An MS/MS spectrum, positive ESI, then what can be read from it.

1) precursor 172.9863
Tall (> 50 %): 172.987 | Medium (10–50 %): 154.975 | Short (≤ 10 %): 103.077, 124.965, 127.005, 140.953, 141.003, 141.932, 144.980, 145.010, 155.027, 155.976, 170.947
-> Likely inorganic or metal-containing ion. This scan alone may not settle the call. (p = 0.78). Eluted at 582 s.

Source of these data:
Acquired on: 6545 Q-TOF LC/MS
Run type: blank
Dataset: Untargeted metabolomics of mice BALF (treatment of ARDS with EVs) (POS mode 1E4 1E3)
